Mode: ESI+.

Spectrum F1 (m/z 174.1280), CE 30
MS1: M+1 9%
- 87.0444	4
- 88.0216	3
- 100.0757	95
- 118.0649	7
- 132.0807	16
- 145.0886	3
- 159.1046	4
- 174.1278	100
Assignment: The ion is C12H16N+. Observed at 258 s.

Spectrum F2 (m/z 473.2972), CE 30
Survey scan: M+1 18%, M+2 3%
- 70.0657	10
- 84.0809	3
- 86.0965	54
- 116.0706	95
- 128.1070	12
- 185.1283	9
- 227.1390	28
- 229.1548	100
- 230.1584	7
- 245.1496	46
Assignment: Low-mass fragments fit 128.1070 C7H14NO+, 116.0706 C5H10NO2+, 86.0965 C5H12N+, 70.0657 C4H8N+. Often a marker: 86.0965 (leucine or isoleucine immonium); isomers are possible. Tentative formulas, best first: C22H41N4O7+ (87% of fragment height). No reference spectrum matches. Observed at 259 s.

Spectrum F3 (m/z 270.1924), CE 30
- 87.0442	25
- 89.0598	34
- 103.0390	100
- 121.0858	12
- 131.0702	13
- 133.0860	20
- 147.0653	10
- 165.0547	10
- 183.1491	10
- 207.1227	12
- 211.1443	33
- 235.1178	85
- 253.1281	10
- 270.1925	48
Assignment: Low-mass fragments fit 121.0858 C5H13O3+. Formula: undetermined. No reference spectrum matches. The spectrum may be mixed. Observed at 260 s.

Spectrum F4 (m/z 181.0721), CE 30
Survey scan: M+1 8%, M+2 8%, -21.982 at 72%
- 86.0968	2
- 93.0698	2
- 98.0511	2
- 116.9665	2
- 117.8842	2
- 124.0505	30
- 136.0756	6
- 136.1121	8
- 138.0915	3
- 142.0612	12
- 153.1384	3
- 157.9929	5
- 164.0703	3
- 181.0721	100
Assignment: Tentatively Theophylline, Cn1c(=O)c2[nH]cnc2n(C)c1=O or a related isomer (C7H8N4O2, [M+H]+). Observed at 261 s.
Structure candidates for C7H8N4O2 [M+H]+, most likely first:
Theophylline, Cn1c(=O)c2[nH]cnc2n(C)c1=O, p=0.33
Cn1c2ncnc-2c(O)n(C)c1=O, p=0.12
1,9-dimethyl-7H-purine-6,8-dione, Cn1cnc2c([nH]c(=O)n2C)c1=O, p=0.06
Paraxanthine, Cn1c(O)nc2ncn(C)c2c1=O, p=0.06
not listed, p=0.43
Fragment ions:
181.0721 = C7H9N4O2+ (precursor)
142.0612 = C5H8N3O2+ loss of C2HN
124.0505 = C5H6N3O+ loss of C2H3NO

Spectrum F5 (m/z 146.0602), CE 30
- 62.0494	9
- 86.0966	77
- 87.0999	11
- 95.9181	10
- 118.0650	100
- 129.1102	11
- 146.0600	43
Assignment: The ion is C9H8NO+. Likely class: Indoles and derivatives. This scan alone may not settle the call. The spectrum may be mixed. Observed at 261 s.
Fragment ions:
146.0600 = C9H8NO+ (precursor)
118.0650 = C8H8N+ loss of CO

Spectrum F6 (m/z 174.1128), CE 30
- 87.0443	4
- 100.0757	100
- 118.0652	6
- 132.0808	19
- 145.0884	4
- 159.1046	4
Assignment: Best ion formula, uncertain: C8H16NO3+. The spectrum may be mixed. Observed at 261 s.
Fragment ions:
100.0757 = C5H10NO+ loss of C3H6O2
87.0443 = C4H7O2+ loss of C4H9NO

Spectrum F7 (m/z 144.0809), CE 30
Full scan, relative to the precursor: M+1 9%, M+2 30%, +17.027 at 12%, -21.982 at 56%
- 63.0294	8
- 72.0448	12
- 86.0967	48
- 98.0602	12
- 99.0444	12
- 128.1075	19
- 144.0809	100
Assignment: Best ion formula, uncertain: C10H10N+. This scan alone may not settle the call. Some main peaks are unassigned, so the spectrum may be mixed. Observed at 262 s.

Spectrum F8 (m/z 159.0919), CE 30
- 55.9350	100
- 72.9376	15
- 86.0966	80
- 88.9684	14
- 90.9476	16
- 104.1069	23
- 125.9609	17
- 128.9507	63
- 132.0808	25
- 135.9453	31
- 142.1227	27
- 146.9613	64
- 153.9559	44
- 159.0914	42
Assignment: Likely inorganic or metal-containing ion. The spectrum may be mixed. Observed at 263 s.

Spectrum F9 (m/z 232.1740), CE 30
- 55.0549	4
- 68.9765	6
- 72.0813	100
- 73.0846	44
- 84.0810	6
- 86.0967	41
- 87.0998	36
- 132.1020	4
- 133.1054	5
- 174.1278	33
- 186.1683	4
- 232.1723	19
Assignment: Tentatively ValylIsoleucine, CCC(C)C(NC(=O)C(N)C(C)C)C(=O)O or a related isomer (C11H22N2O3, [M+H]+). Likely class: Carboxylic acids and derivatives. The selected precursor is its M+1 isotope peak. Observed at 264 s.

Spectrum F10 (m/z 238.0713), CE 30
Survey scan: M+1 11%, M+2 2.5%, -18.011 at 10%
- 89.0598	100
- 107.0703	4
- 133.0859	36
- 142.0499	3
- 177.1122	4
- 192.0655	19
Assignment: The ion is C11H12NO5+. This scan alone may not settle the call. Observed at 264 s.

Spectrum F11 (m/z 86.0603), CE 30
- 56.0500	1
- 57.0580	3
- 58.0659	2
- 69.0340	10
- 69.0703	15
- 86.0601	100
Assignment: C4H8NO+; most likely C4H7NO as [M+H]+. No structure assigned. The spectrum may be mixed. Observed at 265 s.

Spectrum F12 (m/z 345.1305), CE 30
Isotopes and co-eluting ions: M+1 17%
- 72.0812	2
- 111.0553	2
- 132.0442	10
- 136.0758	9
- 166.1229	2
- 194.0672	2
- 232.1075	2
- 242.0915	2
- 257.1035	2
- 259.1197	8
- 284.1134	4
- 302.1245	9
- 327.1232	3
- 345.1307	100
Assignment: Reads as calcium adduct ion (CaC11H26N2O6Na+). Observed at 265 s.

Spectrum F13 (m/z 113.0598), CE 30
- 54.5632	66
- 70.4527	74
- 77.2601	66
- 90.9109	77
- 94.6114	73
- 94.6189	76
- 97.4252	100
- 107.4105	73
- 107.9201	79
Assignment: Best ion formula, uncertain: C6H9O2+. This scan alone may not settle the call. Some main peaks are unassigned, so the spectrum may be mixed. The spectrum may be mixed. Observed at 266 s.

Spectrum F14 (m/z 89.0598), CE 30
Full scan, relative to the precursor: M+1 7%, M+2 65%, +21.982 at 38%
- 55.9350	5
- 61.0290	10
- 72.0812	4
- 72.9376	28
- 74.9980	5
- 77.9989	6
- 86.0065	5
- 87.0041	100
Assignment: The ion is C4H9O2+. May be an in-source fragment. Some main peaks are unassigned, so the spectrum may be mixed. Observed at 266 s.

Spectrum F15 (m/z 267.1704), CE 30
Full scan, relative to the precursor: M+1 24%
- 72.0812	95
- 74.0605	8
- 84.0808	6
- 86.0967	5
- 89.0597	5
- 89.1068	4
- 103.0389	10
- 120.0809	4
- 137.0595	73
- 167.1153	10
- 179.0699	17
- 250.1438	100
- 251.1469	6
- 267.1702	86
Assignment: [M+H]+ of C14H22N2O3; best candidate, uncertain: COc1cc(CCC(=O)NCCCCN)ccc1O. Likely class: Phenols. Observed at 266 s.
Structure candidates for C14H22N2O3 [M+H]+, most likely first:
COc1cc(CCC(=O)NCCCCN)ccc1O, p=0.53
not listed, p=0.47
Fragment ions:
267.1702 = C14H23N2O3+ (precursor)
250.1438 = C14H20NO3+ loss of NH3
179.0699 = C10H11O3+ loss of C4H12N2
137.0595 = C8H9O2+ loss of C6H14N2O
120.0809 = C8H10N+ loss of C6H13NO3
103.0389 = C4H7O3+ loss of C10H16N2
86.0967 = C5H12N+ loss of C9H11NO3
84.0808 = C5H10N+ loss of C9H13NO3
74.0605 = C3H8NO+ loss of C11H15NO2
72.0812 = C4H10N+ loss of C10H13NO3

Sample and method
Mass spectrometer: Thermo Scientific Q Exactive Plus
MassIVE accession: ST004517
